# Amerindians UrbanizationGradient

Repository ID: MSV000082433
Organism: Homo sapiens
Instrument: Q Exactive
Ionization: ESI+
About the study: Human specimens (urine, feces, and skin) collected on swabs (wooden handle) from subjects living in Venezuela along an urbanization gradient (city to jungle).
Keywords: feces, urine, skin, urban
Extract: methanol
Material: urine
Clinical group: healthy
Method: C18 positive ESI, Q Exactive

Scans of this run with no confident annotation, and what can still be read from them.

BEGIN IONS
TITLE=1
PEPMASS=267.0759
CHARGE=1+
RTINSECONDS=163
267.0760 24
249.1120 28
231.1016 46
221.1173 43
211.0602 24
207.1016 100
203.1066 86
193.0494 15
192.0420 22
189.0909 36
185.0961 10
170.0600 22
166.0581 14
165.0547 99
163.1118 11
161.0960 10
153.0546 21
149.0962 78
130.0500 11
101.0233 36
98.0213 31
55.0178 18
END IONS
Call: By mass alone: 130.0500 C5H8NO3+, 101.0233 C4H5O3+, 55.0178 C3H3O+.

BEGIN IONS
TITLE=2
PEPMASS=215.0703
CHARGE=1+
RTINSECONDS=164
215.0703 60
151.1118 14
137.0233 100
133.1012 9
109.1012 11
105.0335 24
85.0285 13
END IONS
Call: Tentatively 2,4-Dihydroxybenzophenone, O=C(c1ccccc1)c1ccc(O)cc1O or a related isomer (C13H10O3, [M+H]+). Class: Benzene and substituted derivatives. Estimated probability 0.67.
Annotated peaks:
215.0703: C13H11O3+ precursor
137.0233: C7H5O3+ (C6H6 lost)
105.0335: C7H5O+
85.0285: C4H5O2+
Chance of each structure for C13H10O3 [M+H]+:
2,4-Dihydroxybenzophenone, O=C(c1ccccc1)c1ccc(O)cc1O: 0.35
none of these: 0.65

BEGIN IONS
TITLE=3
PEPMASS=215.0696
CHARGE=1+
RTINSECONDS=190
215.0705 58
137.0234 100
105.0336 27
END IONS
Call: Likely 2,4-Dihydroxybenzophenone, O=C(c1ccccc1)c1ccc(O)cc1O or a close isomer (C13H10O3, [M+H]+). Estimated probability 0.70.
Annotated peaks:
215.0705: C13H11O3+ precursor
137.0234: C7H5O3+ (C6H6 lost)
105.0336: C7H5O+
Chance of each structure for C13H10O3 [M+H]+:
2,4-Dihydroxybenzophenone, O=C(c1ccccc1)c1ccc(O)cc1O: 0.37
none of these: 0.63

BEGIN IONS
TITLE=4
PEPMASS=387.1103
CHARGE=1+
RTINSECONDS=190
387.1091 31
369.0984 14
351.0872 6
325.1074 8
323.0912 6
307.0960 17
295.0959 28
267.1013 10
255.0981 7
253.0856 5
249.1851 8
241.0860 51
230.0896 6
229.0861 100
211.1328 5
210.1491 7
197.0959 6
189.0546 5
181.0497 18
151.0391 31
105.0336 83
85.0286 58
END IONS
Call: By mass alone: 85.0286 C4H5O2+. Tentative formulas, best first: C20H20ClN2O4+, score 0.21; C19H20N2O5P+, score 0.08.

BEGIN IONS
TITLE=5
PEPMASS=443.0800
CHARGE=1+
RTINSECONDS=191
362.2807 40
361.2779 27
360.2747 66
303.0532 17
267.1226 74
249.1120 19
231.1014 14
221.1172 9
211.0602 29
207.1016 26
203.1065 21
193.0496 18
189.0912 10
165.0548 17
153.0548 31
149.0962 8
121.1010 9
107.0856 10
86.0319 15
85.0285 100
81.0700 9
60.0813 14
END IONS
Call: By mass alone: 153.0548 C8H9O3+, 149.0962 C10H13O+, 121.1010 C9H13+, 107.0856 C8H11+, 85.0285 C4H5O2+, 81.0700 C6H9+, 60.0813 C3H10N+. Possible markers: 85.0285 (the acylcarnitine marker).

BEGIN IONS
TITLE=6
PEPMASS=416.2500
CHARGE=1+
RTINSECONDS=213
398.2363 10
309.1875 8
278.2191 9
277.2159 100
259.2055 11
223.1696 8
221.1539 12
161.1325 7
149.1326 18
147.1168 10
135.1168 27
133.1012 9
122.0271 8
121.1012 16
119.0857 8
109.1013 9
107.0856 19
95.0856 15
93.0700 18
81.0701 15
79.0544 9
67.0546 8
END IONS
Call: By mass alone: 161.1325 C12H17+, 149.1326 C11H17+, 147.1168 C11H15+, 135.1168 C10H15+, 133.1012 C10H13+, 121.1012 C9H13+, 119.0857 C9H11+, 109.1013 C8H13+, 107.0856 C8H11+, 95.0856 C7H11+, 93.0700 C7H9+, 81.0701 C6H9+, 79.0544 C6H7+, 67.0546 C5H7+.

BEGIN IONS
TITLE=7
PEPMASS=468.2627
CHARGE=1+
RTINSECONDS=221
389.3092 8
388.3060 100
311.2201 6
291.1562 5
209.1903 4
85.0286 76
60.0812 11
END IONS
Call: Precursor loses SO3 to 388.3060. By mass alone: 85.0286 C4H5O2+, 60.0812 C3H10N+. Possible markers: 85.0286 (the acylcarnitine marker). Tentative formulas, best first: C21H42NO8S+, score 0.18; C21H44NO6P2+, score 0.14.

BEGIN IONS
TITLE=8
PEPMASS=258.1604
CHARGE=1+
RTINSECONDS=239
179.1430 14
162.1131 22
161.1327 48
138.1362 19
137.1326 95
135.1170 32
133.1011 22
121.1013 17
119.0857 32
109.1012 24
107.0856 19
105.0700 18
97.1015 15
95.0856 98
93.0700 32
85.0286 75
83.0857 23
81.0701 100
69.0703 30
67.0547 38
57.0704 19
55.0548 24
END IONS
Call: By mass alone: 161.1327 C12H17+, 137.1326 C10H17+, 135.1170 C10H15+, 133.1011 C10H13+, 121.1013 C9H13+, 119.0857 C9H11+, 109.1012 C8H13+, 107.0856 C8H11+, 105.0700 C8H9+, 97.1015 C7H13+, 95.0856 C7H11+, 93.0700 C7H9+, 83.0857 C6H11+, 81.0701 C6H9+, 69.0703 C5H9+, 67.0547 C5H7+, 57.0704 C4H9+, 55.0548 C4H7+. Tentative formulas, best first: C15H20N3O+, score 0.47.

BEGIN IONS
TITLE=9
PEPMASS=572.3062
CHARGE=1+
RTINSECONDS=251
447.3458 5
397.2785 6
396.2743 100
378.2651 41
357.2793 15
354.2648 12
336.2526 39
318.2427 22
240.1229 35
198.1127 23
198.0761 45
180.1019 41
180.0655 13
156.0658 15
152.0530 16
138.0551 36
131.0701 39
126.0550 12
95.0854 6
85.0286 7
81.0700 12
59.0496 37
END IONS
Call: Tentative composition C28H46NO11+. Estimated probability 0.59.
Annotated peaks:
396.2743: C22H38NO5+
378.2651: C22H36NO4+
357.2793: C24H37O2+
354.2648: C20H36NO4+
336.2526: C20H34NO3+
318.2427: C20H32NO2+
240.1229: C12H18NO4+
198.1127: C10H16NO3+
198.0761: C9H12NO4+
180.1019: C10H14NO2+
180.0655: C9H10NO3+
156.0658: C7H10NO3+
138.0551: C7H8NO2+
131.0701: C6H11O3+
126.0550: C6H8NO2+
95.0854: C7H11+
85.0286: C4H5O2+
81.0700: C6H9+
59.0496: C3H7O+

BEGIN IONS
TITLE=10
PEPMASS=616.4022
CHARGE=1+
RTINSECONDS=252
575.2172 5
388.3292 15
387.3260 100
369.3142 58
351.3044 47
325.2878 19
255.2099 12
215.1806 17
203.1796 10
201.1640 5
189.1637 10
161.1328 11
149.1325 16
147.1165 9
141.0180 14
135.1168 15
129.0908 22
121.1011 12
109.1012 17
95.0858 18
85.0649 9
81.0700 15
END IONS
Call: By mass alone: 161.1328 C12H17+, 149.1325 C11H17+, 147.1165 C11H15+, 135.1168 C10H15+, 121.1011 C9H13+, 109.1012 C8H13+, 95.0858 C7H11+, 85.0649 C5H9O+, 81.0700 C6H9+. Tentative formulas, best first: C36H58NO5S+, score 0.12.

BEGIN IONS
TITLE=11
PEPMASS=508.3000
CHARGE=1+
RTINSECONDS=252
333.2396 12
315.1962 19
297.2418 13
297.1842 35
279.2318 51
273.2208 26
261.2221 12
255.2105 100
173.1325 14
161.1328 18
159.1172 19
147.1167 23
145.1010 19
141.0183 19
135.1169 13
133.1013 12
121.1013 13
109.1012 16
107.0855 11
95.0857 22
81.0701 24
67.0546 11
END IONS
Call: By mass alone: 173.1325 C13H17+, 161.1328 C12H17+, 159.1172 C12H15+, 147.1167 C11H15+, 145.1010 C11H13+, 135.1169 C10H15+, 133.1013 C10H13+, 121.1013 C9H13+, 109.1012 C8H13+, 107.0855 C8H11+, 95.0857 C7H11+, 81.0701 C6H9+, 67.0546 C5H7+.

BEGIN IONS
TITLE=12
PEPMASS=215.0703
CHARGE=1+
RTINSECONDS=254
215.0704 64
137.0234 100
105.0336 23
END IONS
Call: Likely 2,4-Dihydroxybenzophenone, O=C(c1ccccc1)c1ccc(O)cc1O or a close isomer (C13H10O3, [M+H]+). Estimated probability 0.70.
Annotated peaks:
215.0704: C13H11O3+ precursor
137.0234: C7H5O3+ (C6H6 lost)
105.0336: C7H5O+
Chance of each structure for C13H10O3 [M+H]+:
2,4-Dihydroxybenzophenone, O=C(c1ccccc1)c1ccc(O)cc1O: 0.37
none of these: 0.63

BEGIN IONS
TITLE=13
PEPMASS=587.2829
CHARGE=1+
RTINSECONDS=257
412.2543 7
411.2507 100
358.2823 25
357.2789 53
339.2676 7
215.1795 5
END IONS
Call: Ion C30H44NaO10+, likely [M+Na]+ of C30H44O10; structure open. Estimated probability 0.71.
Annotated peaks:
411.2507: C24H36NaO4+
357.2789: C24H37O2+
215.1795: C16H23+

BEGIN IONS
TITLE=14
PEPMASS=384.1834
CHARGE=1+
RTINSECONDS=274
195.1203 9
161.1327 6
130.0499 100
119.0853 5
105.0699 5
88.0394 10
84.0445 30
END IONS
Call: Ion C19H30NO5S+, likely [M+H]+ of C19H29NO5S; structure open. Estimated probability 0.77.
Annotated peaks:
195.1203: C12H19S+
161.1327: C12H17+
130.0499: C5H8NO3+
119.0853: C9H11+
105.0699: C8H9+
88.0394: C3H6NO2+
84.0445: C4H6NO+

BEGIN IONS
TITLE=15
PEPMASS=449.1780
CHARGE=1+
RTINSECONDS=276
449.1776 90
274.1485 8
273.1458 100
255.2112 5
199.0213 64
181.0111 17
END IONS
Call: Ion C21H30NaO9+, likely [M+Na]+ of C21H30O9; structure open. Estimated probability 0.84.
Annotated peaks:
449.1776: C21H30NaO9+ precursor
273.1458: C15H22NaO3+
199.0213: C6H8NaO6+
181.0111: C6H6NaO5+

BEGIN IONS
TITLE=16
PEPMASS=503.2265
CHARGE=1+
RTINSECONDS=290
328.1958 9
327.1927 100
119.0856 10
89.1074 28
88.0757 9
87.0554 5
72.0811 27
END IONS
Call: By mass alone: 119.0856 C9H11+, 89.1074 C4H13N2+, 88.0757 C4H10NO+, 87.0554 C3H7N2O+, 72.0811 C4H10N+. Tentative formulas, best first: C26H32N4NaO5+, score 0.08.

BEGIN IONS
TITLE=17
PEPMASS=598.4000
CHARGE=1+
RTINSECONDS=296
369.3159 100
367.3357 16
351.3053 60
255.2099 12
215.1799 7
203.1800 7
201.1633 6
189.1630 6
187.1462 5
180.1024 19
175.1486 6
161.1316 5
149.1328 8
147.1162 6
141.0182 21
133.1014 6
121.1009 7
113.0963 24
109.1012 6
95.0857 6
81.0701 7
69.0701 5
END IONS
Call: By mass alone: 149.1328 C11H17+, 147.1162 C11H15+, 133.1014 C10H13+, 121.1009 C9H13+, 113.0963 C7H13O+, 109.1012 C8H13+, 95.0857 C7H11+, 81.0701 C6H9+.

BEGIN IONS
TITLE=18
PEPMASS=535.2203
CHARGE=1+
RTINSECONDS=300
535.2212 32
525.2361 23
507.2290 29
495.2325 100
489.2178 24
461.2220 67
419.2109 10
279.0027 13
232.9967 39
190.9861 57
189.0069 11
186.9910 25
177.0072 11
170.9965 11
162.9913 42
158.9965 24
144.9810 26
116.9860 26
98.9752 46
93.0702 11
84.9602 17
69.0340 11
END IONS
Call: Precursor loses C2H2O3 to 461.2220. By mass alone: 93.0702 C7H9+, 69.0340 C4H5O+.

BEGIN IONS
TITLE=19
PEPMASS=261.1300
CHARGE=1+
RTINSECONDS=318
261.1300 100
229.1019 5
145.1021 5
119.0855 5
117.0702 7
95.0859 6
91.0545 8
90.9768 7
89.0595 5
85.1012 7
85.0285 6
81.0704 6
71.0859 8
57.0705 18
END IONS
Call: Tentative composition C10H22NaO6+. The call may need more than this one scan. Estimated probability 0.62.
Annotated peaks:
261.1300: C10H22NaO6+ precursor
119.0855: C9H11+
117.0702: C9H9+
95.0859: C7H11+
91.0545: C7H7+
89.0595: C4H9O2+
85.1012: C6H13+
85.0285: C4H5O2+
81.0704: C6H9+
71.0859: C5H11+
57.0705: C4H9+
Chance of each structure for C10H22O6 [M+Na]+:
pentaethylene glycol, OCCOCCOCCOCCOCCO: 0.44
none of these: 0.56

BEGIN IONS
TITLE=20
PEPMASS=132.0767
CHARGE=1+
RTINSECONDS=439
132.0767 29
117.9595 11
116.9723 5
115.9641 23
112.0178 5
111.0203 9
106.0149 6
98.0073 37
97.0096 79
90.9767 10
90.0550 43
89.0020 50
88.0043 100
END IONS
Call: Composition C4H10N3O2+; not identified further. Some main peaks are unassigned, so the spectrum may be mixed.

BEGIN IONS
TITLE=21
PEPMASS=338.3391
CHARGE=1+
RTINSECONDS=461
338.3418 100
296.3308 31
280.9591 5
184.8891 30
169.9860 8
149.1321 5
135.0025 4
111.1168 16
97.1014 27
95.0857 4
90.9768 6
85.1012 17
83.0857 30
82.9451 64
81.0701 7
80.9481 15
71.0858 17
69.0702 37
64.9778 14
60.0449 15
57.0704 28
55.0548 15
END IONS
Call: Ion C22H44NO+, likely [M+H]+ of C22H43NO; structure open. Estimated probability 0.73.
Annotated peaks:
338.3418: C22H44NO+ precursor
296.3308: C20H42N+ (C2H2O lost)
149.1321: C11H17+
111.1168: C8H15+
97.1014: C7H13+
95.0857: C7H11+
85.1012: C6H13+
83.0857: C6H11+
81.0701: C6H9+
71.0858: C5H11+
69.0702: C5H9+
60.0449: C2H6NO+
57.0704: C4H9+
55.0548: C4H7+

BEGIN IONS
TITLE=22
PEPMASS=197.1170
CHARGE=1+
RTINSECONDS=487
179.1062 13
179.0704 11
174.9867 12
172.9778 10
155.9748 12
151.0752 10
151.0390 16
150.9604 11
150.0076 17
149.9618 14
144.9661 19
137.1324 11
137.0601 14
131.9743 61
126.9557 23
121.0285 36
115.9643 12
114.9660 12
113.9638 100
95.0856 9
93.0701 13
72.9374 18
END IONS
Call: Tentative composition C11H17O3+. Some main peaks are unassigned, so the spectrum may be mixed.

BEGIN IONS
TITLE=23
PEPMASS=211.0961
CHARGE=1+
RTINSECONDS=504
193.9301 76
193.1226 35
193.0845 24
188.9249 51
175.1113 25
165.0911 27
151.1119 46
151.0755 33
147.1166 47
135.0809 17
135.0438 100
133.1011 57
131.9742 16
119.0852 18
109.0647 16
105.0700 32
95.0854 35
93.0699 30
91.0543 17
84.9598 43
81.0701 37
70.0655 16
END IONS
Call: Precursor loses H2O to 193.0845, CH2O2 to 165.0911, C2H4O2 to 151.0755. By mass alone: 151.1119 C10H15O+, 135.0809 C9H11O+, 133.1011 C10H13+, 119.0852 C9H11+, 105.0700 C8H9+, 95.0854 C7H11+, 93.0699 C7H9+, 91.0543 C7H7+, 81.0701 C6H9+, 70.0655 C4H8N+. Possible markers: 91.0543 (benzyl or tropylium), 70.0655 (proline immonium).
